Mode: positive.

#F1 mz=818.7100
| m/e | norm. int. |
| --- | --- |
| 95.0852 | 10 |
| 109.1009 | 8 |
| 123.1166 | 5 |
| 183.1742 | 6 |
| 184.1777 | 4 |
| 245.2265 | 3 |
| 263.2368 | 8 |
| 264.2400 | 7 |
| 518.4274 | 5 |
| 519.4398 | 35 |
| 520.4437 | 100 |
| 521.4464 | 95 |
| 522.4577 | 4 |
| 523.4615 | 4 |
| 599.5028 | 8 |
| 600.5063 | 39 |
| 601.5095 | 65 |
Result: Small ions: 109.1009 C8H13+, 95.0852 C7H11+. Observed at 26.2 min.

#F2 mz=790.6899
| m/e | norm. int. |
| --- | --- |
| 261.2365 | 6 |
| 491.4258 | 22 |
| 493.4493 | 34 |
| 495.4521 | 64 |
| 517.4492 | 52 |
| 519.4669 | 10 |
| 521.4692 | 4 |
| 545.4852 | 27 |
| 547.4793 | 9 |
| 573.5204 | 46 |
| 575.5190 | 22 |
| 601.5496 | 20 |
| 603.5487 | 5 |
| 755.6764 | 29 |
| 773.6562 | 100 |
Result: The ion is C49H92NO6+. A better scan would help confirm this. Observed at 26.3 min.

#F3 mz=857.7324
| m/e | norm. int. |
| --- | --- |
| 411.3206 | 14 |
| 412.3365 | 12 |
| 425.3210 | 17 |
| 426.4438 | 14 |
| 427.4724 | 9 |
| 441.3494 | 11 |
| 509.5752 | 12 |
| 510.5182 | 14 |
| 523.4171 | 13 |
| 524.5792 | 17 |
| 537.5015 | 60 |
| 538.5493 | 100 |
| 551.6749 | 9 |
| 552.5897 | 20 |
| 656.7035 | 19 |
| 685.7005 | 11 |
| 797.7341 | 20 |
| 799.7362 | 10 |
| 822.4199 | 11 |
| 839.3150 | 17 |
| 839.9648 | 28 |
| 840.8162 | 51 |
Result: Best ion formula, uncertain: C53H97N2O6+. Another ion of the same compound would help confirm this. Observed at 26.3 min.

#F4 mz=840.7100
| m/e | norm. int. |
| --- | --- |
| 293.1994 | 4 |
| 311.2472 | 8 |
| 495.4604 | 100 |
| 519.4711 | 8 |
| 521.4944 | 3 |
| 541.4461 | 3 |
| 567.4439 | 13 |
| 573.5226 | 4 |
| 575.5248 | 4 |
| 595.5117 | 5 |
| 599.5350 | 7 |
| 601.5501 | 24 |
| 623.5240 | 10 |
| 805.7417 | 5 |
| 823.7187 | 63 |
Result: Best ion formula, uncertain: C53H94NO6+. A better scan would help confirm this. Observed at 26.4 min.

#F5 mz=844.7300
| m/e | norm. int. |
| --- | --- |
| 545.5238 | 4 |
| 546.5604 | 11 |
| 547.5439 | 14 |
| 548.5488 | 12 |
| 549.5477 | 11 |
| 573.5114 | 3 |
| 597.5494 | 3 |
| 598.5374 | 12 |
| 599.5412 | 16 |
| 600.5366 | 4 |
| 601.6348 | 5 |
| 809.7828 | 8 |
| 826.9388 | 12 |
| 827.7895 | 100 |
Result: Best ion formula, uncertain: C53H96NO6+. The selected precursor is its M+2 isotope peak. Observed at 26.4 min.

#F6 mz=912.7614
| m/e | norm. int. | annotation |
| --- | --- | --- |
| 599.6261 | 4 |  |
| 601.5722 | 100 | C44H73+ |
| 613.5310 | 5 |  |
| 877.8040 | 6 |  |
| 895.1608 | 13 |  |
| 895.8345 | 71 |  |
Result: Best ion formula, uncertain: C57H102NO7+. Observed at 26.4 min.

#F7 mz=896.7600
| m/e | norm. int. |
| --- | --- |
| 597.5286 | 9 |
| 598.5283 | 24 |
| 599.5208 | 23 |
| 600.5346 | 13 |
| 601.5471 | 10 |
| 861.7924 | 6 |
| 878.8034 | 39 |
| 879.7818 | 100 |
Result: Best ion formula, uncertain: C57H100NO6+. The selected precursor is its M+2 isotope peak. Observed at 26.5 min.

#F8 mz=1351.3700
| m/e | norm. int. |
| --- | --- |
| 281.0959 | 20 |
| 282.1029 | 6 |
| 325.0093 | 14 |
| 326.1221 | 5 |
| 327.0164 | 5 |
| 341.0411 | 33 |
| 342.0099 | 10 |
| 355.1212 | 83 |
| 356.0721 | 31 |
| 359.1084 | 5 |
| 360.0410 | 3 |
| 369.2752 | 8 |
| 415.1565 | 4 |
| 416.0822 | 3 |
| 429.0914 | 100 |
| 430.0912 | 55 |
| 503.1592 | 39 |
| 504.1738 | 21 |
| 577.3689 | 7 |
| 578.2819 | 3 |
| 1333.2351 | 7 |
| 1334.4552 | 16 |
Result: Reads as siloxane background ion. A better scan would help confirm this. Observed at 26.5 min.

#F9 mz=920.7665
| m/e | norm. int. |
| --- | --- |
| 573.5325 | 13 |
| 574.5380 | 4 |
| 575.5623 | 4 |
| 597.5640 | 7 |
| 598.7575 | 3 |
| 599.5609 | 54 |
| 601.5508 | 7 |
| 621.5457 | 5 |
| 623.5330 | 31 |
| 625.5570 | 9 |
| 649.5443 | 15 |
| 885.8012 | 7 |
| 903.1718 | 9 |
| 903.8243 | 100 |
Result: Best ion formula, uncertain: C59H102NO6+. Observed at 26.7 min.

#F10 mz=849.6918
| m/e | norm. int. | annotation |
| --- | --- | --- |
| 95.0852 | 2 | C7H11+ |
| 109.1010 | 1 | C8H13+ |
| 121.1012 | 1 |  |
| 123.1167 | 1 | C9H15+ |
| 211.2057 | 1 | C14H27O+ |
| 263.2369 | 2 | C18H31O+ |
| 303.2297 | 1 | C18H32NaO2+ |
| 545.4560 | 1 |  |
| 547.4725 | 19 | C35H63O4+ |
| 548.4752 | 5 |  |
| 567.4390 | 1 |  |
| 569.4540 | 21 |  |
| 570.4576 | 5 |  |
| 573.4875 | 2 | C37H65O4+ |
| 595.4700 | 3 |  |
| 596.4749 | 1 |  |
| 599.5036 | 9 | C39H67O4+ |
| 600.5078 | 3 |  |
| 621.4852 | 12 | C39H66NaO4+ |
| 622.4893 | 4 |  |
| 623.5010 | 1 |  |
| 849.6937 | 100 | precursor |
Result: Best ion formula, uncertain: C53H94NaO6+. Observed at 26.8 min.

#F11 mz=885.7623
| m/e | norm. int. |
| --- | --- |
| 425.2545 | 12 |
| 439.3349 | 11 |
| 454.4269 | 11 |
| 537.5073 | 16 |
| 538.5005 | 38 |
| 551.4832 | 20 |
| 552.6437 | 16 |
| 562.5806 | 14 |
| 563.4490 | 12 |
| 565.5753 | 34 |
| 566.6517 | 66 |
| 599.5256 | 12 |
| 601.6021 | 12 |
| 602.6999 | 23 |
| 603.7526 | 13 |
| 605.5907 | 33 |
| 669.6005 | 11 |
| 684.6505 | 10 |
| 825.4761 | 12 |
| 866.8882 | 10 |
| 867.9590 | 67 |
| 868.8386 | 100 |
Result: Best ion formula, uncertain: C55H101N2O6+. Another ion of the same compound would help confirm this. Observed at 26.9 min.

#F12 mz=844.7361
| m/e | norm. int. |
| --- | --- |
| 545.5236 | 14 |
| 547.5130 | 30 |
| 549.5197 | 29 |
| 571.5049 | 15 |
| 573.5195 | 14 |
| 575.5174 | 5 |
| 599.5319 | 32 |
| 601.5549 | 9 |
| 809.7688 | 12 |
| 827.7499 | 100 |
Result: Best ion formula, uncertain: C53H98NO6+. Much of the strong signal is not assigned to this ion. Observed at 26.9 min.

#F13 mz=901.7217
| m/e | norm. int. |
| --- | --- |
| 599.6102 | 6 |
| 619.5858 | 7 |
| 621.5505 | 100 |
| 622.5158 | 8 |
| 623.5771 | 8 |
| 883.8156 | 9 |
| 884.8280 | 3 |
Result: The ion is C57H98NaO6+. A better scan would help confirm this. Observed at 26.9 min.

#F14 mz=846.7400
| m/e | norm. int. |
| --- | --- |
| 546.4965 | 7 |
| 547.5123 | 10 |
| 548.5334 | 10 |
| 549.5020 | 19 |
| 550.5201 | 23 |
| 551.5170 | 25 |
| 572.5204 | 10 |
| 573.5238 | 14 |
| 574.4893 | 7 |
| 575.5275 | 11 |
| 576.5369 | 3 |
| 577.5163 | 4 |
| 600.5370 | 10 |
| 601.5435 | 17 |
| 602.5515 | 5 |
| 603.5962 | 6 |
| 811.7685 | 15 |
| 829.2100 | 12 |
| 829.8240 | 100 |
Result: Best ion formula, uncertain: C53H98NO6+. The selected precursor is its M+2 isotope peak. Observed at 26.9 min.

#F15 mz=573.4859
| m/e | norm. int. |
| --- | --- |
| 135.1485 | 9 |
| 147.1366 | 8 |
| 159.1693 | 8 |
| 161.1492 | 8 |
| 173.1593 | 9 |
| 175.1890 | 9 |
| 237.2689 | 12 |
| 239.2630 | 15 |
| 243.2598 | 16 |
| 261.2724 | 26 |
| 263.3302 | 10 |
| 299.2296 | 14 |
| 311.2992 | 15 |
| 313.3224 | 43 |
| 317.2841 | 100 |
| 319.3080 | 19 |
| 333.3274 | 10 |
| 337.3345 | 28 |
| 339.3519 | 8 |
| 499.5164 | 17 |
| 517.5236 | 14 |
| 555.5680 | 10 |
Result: Best ion formula, uncertain: C37H65O4+. Observed at 27.0 min.

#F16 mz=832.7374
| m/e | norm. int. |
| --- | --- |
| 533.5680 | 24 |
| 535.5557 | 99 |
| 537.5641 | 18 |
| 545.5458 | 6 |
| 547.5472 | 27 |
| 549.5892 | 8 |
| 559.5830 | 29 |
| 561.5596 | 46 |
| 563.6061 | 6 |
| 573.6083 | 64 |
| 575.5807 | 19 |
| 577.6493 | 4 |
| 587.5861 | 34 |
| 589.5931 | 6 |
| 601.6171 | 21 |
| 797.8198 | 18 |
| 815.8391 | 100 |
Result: Best ion formula, uncertain: C52H98NO6+. Observed at 27.1 min.

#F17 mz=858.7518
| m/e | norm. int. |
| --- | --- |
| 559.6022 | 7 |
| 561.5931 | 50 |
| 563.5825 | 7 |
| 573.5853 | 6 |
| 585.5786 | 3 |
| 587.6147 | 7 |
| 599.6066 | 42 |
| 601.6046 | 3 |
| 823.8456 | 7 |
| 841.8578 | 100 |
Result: Best ion formula, uncertain: C54H100NO6+. A better scan would help confirm this. Much of the strong signal is not assigned to this ion. Observed at 27.1 min.

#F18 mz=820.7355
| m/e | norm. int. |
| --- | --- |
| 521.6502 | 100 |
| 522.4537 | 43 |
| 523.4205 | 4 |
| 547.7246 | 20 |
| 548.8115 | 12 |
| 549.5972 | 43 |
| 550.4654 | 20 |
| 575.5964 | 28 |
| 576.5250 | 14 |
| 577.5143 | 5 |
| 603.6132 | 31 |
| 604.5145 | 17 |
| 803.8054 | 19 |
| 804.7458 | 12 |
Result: Best ion formula, uncertain: C51H98NO6+. Observed at 27.2 min.

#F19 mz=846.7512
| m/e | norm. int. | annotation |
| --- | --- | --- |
| 547.5690 | 100 |  |
| 549.5049 | 79 |  |
| 573.5845 | 46 |  |
| 575.4926 | 86 | C36H65NO4+• |
| 601.5448 | 68 | C39H71NO3+• |
| 603.5409 | 9 |  |
| 811.7806 | 11 |  |
| 829.7442 | 81 |  |
Result: Best ion formula, uncertain: C53H100NO6+. Observed at 27.2 min.

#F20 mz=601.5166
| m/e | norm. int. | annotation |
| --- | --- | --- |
| 93.0695 | 10 | C7H9+ |
| 95.0852 | 38 | C7H11+ |
| 97.1008 | 12 | C7H13+ |
| 107.0853 | 9 | C8H11+ |
| 109.1010 | 25 | C8H13+ |
| 111.1166 | 6 | C8H15+ |
| 121.1011 | 20 | C9H13+ |
| 123.1167 | 16 | C9H15+ |
| 133.1010 | 6 | C10H13+ |
| 135.1167 | 20 | C10H15+ |
| 137.1325 | 8 | C10H17+ |
| 147.1168 | 5 | C11H15+ |
| 149.1324 | 12 | C11H17+ |
| 151.1481 | 6 | C11H19+ |
| 161.1324 | 6 | C12H17+ |
| 163.1481 | 8 | C12H19+ |
| 175.1481 | 5 | C13H19+ |
| 245.2261 | 6 | C18H29+ |
| 247.2419 | 7 | C18H31+ |
| 263.2368 | 18 | C18H31O+ |
| 265.2524 | 14 | C18H33O+ |
| 601.5182 | 100 | precursor |
Result: Likely formula C39H70O5 ([M+H-H2O]+, ion C39H69O4+). Observed at 27.3 min.

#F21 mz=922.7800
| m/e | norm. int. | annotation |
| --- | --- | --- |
| 287.2389 | 3 |  |
| 339.3017 | 4 |  |
| 575.5465 | 45 |  |
| 599.5620 | 6 | C37H75O5+ |
| 601.5618 | 69 |  |
| 603.5724 | 53 |  |
| 621.5270 | 5 |  |
| 623.5399 | 26 | C42H71O3+ |
| 625.5514 | 17 | C42H73O3+ |
| 627.5624 | 3 |  |
| 649.5790 | 10 |  |
| 887.8075 | 8 |  |
| 905.8232 | 100 |  |
Result: Best ion formula, uncertain: C59H104NO6+. Observed at 27.3 min.

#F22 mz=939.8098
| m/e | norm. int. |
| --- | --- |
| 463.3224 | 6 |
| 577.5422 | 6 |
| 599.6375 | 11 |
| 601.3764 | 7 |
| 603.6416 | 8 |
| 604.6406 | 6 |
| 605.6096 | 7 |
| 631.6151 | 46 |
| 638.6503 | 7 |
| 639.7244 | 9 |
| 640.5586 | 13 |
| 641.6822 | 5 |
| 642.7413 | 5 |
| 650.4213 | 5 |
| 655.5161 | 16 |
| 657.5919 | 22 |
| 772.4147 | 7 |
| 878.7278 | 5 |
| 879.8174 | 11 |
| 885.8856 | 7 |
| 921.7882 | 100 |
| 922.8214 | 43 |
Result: Best ion formula, uncertain: C59H107N2O6+. Another ion of the same compound would help confirm this. Observed at 27.4 min.

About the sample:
Acquired on: LTQ Velos ETD
Study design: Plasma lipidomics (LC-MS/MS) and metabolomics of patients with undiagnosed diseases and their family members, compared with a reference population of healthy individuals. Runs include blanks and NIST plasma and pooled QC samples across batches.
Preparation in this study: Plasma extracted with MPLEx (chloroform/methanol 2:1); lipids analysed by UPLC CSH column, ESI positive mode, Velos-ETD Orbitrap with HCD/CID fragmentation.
Run type: pooled QC
Method: LC-MS/MS lipidomics, positive mode
Study: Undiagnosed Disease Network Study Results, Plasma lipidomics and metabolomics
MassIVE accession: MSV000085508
